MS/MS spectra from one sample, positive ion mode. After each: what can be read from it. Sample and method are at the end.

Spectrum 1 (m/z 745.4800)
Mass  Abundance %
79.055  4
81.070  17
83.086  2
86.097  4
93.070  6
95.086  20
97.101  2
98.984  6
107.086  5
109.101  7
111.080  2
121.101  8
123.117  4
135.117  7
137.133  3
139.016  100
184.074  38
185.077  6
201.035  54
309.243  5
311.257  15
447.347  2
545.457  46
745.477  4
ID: Low-mass fragments fit 135.117 C10H15+, 121.101 C9H13+, 109.101 C8H13+, 95.086 C7H11+, 93.070 C7H9+, 81.070 C6H9+. No confident formula. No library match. Retention 359 s.

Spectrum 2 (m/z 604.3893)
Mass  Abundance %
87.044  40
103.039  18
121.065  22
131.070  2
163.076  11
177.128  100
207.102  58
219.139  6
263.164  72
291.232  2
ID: Low-mass fragments fit 121.065 C8H9O+, 103.039 C4H7O3+, 87.044 C4H7O2+. Formula candidates: C27H58NO13+ (94% of fragment height). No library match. Retention 363 s.

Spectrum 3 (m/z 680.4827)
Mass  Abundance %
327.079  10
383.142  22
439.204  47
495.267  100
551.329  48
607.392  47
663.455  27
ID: Likely Tris(2,4-di-tert-butylphenyl)phosphate, CC(C)(C)c1ccc(OP(=O)(Oc2ccc(C(C)(C)C)cc2C(C)(C)C)Oc2ccc(C(C)(C)C)cc2C(C)(C)C)c(C(C)(C)C)c1 (C42H63O4P, [M+NH4]+). Estimated probability 0.84. Retention 370 s.
Possible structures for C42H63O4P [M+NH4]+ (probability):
Tris(2,4-di-tert-butylphenyl)phosphate, CC(C)(C)c1ccc(OP(=O)(Oc2ccc(C(C)(C)C)cc2C(C)(C)C)Oc2ccc(C(C)(C)C)cc2C(C)(C)C)c(C(C)(C)C)c1: 0.84
other: 0.16
Peaks:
m/z 327.079 C18H16O4P+
m/z 383.142 C22H24O4P+
m/z 439.204 C26H32O4P+
m/z 495.267 C30H40O4P+
m/z 551.329 C34H48O4P+
m/z 607.392 C38H56O4P+ (C4H11N lost)
m/z 663.455 C42H64O4P+ (NH3 lost)

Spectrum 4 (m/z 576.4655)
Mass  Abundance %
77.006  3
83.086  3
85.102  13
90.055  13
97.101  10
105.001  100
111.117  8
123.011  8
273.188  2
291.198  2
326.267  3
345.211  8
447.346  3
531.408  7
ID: C32H66NO5S+; most likely C32H62O5S as [M+NH4]+. No structure assigned. A better scan would help confirm this. Estimated probability 0.87. Retention 382 s.
Peaks:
m/z 85.102 C6H13+
m/z 97.101 C7H13+
m/z 105.001 C3H5O2S+
m/z 111.117 C8H15+
m/z 123.011 C3H7O3S+
m/z 531.408 C30H59O5S+ (C2H7N lost)

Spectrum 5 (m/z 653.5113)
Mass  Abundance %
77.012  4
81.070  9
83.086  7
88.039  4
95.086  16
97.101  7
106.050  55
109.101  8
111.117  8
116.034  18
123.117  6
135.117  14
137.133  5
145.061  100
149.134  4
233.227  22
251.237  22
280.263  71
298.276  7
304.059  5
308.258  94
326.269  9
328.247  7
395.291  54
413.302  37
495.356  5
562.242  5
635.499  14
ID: Tentatively CCCCCC=CCCCCCCCC(=O)OC(CCCCCCCC)CCCCCCCC(=O)NCC(=O)NC(CO)C(=O)O or a related isomer (C37H68N2O7, [M+H]+). Estimated probability 0.53. Retention 386 s.
Possible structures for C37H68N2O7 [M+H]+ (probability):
CC(C)CCCCCCCC=CCCC(=O)OC(CCCCCCCCCCCC(C)C)CC(=O)NCC(=O)NC(CO)C(=O)O: 0.30
CCCCCC=CCCCCCCCC(=O)OC(CCCCCCCC)CCCCCCCC(=O)NCC(=O)NC(CO)C(=O)O: 0.08
other: 0.62
Peaks:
m/z 81.070 C6H9+
m/z 83.086 C6H11+
m/z 95.086 C7H11+
m/z 97.101 C7H13+
m/z 106.050 C3H8NO3+
m/z 109.101 C8H13+
m/z 111.117 C8H15+
m/z 116.034 C4H6NO3+
m/z 123.117 C9H15+
m/z 135.117 C10H15+
m/z 137.133 C10H17+
m/z 145.061 C5H9N2O3+
m/z 233.227 C17H29+
m/z 251.237 C17H31O+
m/z 280.263 C18H34NO+
m/z 308.258 C19H34NO2+
m/z 326.269 C19H36NO3+
m/z 395.291 C22H39N2O4+
m/z 413.302 C22H41N2O5+
m/z 635.499 C37H67N2O6+ (H2O lost)

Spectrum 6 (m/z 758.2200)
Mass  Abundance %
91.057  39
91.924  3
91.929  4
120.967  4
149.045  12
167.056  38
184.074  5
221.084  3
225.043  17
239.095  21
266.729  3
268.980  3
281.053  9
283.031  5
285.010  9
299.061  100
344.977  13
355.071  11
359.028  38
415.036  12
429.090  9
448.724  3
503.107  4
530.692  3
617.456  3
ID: Likely siloxane background ion. Estimated probability 0.95. Retention 389 s.

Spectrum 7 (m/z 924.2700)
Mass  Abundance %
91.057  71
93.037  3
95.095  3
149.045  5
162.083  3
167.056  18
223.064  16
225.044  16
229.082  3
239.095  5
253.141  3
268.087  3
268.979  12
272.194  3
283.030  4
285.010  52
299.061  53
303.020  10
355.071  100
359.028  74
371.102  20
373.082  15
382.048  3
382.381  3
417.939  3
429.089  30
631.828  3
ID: Likely siloxane background ion. Estimated probability 0.95. Retention 393 s.

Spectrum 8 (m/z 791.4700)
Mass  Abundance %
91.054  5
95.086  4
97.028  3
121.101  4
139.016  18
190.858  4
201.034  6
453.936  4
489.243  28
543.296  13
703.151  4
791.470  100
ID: Low-mass fragments fit 97.028 C5H5O2+, 95.086 C7H11+, 91.054 C7H7+. No confident formula. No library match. Retention 403 s.

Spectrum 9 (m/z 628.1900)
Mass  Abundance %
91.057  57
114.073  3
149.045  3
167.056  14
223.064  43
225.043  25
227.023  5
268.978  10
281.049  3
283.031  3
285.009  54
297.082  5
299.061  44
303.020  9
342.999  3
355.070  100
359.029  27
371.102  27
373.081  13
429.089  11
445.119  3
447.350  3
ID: Likely siloxane background ion. Estimated probability 0.95. Retention 405 s.

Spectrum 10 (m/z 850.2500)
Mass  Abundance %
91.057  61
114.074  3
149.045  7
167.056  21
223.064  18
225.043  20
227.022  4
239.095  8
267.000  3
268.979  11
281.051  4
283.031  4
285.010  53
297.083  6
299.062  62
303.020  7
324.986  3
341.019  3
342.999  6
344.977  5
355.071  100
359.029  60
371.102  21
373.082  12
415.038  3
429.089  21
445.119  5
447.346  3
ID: Likely siloxane background ion. Estimated probability 0.95. Retention 410 s.

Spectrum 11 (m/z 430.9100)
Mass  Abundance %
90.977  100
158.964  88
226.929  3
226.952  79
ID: Likely inorganic or metal-containing ion. Estimated probability 0.80. Retention 413 s.

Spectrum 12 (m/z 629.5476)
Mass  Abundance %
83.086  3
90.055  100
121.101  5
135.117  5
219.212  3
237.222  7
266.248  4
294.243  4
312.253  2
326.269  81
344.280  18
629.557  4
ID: Formula candidates: C36H73N2O6+ (98% of fragment height). Assuming C36H73N2O6+: assigned ions: 344.280 C19H38NO4+, 326.269 C19H36NO3+, 266.248 C17H32NO+, 237.222 C16H29O+, 135.117 C10H15+, 121.101 C9H13+, 90.055 C3H8NO2+. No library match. Retention 416 s.

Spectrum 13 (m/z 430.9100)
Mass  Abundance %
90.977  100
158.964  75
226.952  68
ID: Likely inorganic or metal-containing ion. Estimated probability 0.80. Retention 423 s.

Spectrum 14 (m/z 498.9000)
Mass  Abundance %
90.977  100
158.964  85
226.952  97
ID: Likely salt cluster ion: C7H3O10F6Na6+. Estimated probability 0.96. Retention 429 s.

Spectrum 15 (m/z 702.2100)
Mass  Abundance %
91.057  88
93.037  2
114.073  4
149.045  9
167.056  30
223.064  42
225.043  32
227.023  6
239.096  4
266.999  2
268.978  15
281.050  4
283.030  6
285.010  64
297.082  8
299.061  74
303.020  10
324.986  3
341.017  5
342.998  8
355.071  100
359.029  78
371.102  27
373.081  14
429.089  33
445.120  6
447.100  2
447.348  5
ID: Likely siloxane background ion. Estimated probability 0.95. Retention 432 s.

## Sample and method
MS platform: Q-Exactive
Study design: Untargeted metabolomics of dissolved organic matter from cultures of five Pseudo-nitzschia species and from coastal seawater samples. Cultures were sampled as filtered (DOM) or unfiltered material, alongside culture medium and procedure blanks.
Run type: blank
Study: Pseudonitzschia Metabolomes
MassIVE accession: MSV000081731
